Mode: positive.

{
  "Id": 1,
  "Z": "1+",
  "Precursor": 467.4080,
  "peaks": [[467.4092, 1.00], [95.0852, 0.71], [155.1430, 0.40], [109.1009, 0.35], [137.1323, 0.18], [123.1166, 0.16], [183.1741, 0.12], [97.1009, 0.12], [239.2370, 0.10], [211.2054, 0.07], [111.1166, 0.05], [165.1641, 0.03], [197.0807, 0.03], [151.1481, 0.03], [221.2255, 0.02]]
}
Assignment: Best ion formula, uncertain: C29H55O4+. Class: Glycerolipids. Retention 26.5 min.
Fragment ions: 467.4092 precursor; 239.2370 C16H31O+; 211.2054 C14H27O+; 183.1741 C12H23O+; 165.1641 C12H21+; 155.1430 C10H19O+; 151.1481 C11H19+; 137.1323 C10H17+; 123.1166 C9H15+; 111.1166 C8H15+; 109.1009 C8H13+; 97.1009 C7H13+; 95.0852 C7H11+

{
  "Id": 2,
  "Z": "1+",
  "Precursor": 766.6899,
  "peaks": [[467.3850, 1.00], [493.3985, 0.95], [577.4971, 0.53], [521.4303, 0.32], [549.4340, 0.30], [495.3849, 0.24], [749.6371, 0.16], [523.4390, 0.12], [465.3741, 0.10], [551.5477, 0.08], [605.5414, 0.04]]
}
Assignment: Best ion formula, uncertain: C47H92NO6+. A better scan would help confirm this. Much of the strong signal is not assigned to this ion. Retention 26.6 min.

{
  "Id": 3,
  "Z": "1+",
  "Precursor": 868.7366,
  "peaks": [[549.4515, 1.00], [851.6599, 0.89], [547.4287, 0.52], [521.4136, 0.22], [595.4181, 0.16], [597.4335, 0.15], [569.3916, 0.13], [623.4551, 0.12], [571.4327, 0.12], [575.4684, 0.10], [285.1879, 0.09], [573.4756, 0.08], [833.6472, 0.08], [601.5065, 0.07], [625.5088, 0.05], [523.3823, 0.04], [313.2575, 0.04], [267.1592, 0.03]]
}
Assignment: Best ion formula, uncertain: C55H98NO6+. Retention 26.6 min.

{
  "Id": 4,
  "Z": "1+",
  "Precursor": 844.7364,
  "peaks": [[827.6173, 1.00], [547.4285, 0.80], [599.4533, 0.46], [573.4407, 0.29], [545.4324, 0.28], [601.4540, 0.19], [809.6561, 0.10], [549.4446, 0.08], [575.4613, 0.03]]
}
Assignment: The ion is C53H98NO6+. A better scan would help confirm this. Much of the strong signal is not assigned to this ion. Retention 26.7 min.

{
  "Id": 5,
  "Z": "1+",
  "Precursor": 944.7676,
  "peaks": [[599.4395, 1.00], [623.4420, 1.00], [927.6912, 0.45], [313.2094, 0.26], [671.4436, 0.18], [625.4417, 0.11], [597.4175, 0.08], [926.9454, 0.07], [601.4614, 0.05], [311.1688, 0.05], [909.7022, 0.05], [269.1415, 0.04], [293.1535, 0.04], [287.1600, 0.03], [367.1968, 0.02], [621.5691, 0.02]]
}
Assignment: Best ion formula, uncertain: C61H102NO6+. Much of the strong signal is not assigned to this ion. Retention 26.7 min.

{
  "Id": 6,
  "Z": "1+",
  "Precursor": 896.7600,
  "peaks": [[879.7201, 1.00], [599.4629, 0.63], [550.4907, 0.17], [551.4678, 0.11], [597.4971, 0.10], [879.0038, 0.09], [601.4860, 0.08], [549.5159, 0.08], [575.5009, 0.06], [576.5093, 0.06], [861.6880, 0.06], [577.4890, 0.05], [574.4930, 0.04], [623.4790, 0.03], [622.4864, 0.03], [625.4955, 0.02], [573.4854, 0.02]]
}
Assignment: The ion is C57H100NO6+. What was isolated is the M+2 isotope of that ion. Retention 26.7 min.

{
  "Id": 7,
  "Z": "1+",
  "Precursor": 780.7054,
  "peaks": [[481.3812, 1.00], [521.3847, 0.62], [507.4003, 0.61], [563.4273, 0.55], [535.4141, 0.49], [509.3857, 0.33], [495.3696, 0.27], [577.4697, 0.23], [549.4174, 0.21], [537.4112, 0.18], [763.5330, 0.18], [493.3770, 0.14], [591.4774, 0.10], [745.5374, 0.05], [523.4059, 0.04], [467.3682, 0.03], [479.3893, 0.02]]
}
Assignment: The ion is C48H94NO6+. A better scan would help confirm this. Much of the strong signal is not assigned to this ion. Retention 26.8 min.

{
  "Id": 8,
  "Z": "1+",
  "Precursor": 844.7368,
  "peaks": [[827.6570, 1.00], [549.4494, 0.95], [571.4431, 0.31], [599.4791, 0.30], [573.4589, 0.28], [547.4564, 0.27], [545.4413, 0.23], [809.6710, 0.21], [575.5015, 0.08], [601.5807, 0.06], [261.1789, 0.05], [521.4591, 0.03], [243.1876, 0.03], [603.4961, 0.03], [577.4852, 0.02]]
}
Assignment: Best ion formula, uncertain: C53H98NO6+. Much of the strong signal is not assigned to this ion. Retention 26.8 min.

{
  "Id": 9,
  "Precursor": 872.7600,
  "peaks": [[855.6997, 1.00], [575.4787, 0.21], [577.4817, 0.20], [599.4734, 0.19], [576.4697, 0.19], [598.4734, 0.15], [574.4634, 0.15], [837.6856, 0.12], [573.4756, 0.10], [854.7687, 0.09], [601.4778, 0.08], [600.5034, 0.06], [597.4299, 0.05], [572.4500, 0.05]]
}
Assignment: The ion is C55H100NO6+. What was isolated is the M+2 isotope of that ion. Retention 26.8 min.

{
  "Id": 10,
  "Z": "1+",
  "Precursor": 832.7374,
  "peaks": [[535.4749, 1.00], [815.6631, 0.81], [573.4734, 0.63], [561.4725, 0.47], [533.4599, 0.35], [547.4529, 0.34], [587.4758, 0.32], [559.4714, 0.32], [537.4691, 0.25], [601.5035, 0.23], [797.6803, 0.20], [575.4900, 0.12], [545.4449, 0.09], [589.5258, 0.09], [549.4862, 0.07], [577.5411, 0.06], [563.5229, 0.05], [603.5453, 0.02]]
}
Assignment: The ion is C52H98NO6+. Retention 26.9 min.

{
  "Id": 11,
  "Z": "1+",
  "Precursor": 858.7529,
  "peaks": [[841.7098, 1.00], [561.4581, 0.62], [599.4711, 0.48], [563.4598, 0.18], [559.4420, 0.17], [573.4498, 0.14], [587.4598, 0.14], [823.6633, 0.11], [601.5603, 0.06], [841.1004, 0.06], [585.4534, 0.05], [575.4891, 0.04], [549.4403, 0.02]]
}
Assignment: Best ion formula, uncertain: C54H100NO6+. Retention 26.9 min.

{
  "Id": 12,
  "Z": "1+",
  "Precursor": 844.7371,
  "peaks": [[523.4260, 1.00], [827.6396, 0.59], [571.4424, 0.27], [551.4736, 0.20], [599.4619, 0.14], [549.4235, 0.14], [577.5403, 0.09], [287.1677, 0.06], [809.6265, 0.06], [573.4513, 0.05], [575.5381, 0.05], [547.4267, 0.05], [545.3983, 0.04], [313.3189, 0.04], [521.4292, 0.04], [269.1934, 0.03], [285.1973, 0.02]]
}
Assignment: Best ion formula, uncertain: C53H98NO6+. Much of the strong signal is not assigned to this ion. Retention 27.0 min.

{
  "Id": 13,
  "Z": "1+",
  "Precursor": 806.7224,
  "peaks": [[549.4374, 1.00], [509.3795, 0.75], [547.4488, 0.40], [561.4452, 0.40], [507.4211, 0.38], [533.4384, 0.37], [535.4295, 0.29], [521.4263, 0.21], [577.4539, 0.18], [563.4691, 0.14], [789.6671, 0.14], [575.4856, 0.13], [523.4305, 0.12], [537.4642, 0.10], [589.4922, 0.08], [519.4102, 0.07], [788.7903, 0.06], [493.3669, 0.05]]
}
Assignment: Best ion formula, uncertain: C50H96NO6+. A better scan would help confirm this. Much of the strong signal is not assigned to this ion. Retention 27.0 min.

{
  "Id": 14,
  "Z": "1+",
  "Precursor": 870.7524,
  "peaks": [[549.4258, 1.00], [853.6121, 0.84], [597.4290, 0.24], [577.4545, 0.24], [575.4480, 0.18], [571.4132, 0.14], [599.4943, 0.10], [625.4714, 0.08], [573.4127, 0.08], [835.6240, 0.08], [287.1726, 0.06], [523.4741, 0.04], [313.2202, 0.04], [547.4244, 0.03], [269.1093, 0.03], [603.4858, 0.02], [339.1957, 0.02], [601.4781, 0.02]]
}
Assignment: The ion is C55H100NO6+. A better scan would help confirm this. Much of the strong signal is not assigned to this ion. Retention 27.0 min.

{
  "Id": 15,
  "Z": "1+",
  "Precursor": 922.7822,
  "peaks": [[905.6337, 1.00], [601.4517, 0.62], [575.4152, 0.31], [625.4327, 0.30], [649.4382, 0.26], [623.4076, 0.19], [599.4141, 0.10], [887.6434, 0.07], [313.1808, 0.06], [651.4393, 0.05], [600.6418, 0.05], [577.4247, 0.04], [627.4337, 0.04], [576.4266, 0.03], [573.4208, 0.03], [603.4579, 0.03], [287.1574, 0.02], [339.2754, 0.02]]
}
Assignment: The ion is C59H104NO6+. A better scan would help confirm this. Much of the strong signal is not assigned to this ion. Retention 27.0 min.

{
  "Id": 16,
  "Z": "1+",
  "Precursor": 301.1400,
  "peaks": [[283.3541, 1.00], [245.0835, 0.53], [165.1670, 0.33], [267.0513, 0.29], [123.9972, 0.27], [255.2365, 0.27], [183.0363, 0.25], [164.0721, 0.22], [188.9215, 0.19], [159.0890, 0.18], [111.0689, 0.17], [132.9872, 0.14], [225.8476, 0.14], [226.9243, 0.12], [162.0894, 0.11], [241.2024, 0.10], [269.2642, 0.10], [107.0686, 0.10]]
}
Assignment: Best ion formula, uncertain: C16H22NaO4+. Retention 27.0 min.

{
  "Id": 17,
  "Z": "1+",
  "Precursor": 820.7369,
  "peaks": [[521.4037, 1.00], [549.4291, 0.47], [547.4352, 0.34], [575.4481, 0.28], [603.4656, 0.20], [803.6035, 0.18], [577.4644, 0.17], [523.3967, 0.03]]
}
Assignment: The ion is C51H98NO6+. A better scan would help confirm this. Much of the strong signal is not assigned to this ion. Retention 27.0 min.

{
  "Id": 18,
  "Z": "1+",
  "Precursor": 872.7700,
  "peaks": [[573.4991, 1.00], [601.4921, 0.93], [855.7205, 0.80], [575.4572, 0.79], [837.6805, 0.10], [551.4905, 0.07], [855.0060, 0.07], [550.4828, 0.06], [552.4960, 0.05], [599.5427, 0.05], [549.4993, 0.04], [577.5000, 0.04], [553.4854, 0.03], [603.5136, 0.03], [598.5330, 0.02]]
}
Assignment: Best ion formula, uncertain: C55H102NO6+. Much of the strong signal is not assigned to this ion. Retention 27.1 min.

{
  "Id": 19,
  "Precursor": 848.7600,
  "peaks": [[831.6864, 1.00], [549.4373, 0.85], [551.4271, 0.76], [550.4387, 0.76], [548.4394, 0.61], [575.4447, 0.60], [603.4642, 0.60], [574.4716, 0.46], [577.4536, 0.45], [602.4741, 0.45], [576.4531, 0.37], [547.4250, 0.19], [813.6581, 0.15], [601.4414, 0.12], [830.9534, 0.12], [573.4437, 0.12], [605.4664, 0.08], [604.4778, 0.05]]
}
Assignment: Best ion formula, uncertain: C53H100NO6+. What was isolated is the M+2 isotope of that ion. Retention 27.1 min.

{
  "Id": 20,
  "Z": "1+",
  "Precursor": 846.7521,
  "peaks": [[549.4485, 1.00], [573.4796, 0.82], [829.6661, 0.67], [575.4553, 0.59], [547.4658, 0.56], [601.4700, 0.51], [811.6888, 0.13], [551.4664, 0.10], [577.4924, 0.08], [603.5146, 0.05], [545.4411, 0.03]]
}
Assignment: Best ion formula, uncertain: C53H100NO6+. A better scan would help confirm this. Retention 27.2 min.

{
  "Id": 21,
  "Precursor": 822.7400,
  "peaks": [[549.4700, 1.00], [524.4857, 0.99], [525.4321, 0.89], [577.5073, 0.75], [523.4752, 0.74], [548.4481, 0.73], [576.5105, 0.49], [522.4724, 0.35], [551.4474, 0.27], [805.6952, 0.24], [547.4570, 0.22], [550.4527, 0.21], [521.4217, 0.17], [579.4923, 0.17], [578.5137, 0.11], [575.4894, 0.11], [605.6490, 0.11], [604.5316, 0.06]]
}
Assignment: Best ion formula, uncertain: C51H98NO6+. What was isolated is the M+2 isotope of that ion. Retention 27.2 min.

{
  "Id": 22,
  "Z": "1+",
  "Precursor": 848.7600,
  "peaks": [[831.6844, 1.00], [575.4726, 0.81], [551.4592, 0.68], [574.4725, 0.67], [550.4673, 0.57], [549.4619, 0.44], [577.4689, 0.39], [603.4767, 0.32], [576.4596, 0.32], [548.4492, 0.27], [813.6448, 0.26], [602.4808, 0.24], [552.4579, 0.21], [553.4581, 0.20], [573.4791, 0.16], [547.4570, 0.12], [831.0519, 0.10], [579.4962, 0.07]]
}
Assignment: Best ion formula, uncertain: C53H100NO6+. What was isolated is the M+2 isotope of that ion. Retention 27.2 min.

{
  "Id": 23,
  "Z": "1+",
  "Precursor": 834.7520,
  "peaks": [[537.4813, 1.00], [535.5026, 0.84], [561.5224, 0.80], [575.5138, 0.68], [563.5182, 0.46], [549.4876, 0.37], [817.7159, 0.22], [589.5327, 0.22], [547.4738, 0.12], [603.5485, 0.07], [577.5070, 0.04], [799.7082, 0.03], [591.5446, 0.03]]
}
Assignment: The ion is C52H100NO6+. A better scan would help confirm this. Retention 27.3 min.

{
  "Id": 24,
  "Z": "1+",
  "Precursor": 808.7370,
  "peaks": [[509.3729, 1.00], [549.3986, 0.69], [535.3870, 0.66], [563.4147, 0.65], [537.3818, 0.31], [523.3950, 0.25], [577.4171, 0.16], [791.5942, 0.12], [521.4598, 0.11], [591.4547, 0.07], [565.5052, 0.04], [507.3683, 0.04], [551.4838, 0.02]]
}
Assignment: Best ion formula, uncertain: C50H98NO6+. Much of the strong signal is not assigned to this ion. Retention 27.3 min.

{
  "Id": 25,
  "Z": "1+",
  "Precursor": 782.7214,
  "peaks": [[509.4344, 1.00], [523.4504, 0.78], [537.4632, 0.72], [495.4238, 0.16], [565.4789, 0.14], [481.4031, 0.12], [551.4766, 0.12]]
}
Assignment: Best ion formula, uncertain: C48H96NO6+. Much of the strong signal is not assigned to this ion. Retention 27.3 min.

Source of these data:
Organism or sample type: Homo sapiens
Instrument: LTQ Velos ETD
Study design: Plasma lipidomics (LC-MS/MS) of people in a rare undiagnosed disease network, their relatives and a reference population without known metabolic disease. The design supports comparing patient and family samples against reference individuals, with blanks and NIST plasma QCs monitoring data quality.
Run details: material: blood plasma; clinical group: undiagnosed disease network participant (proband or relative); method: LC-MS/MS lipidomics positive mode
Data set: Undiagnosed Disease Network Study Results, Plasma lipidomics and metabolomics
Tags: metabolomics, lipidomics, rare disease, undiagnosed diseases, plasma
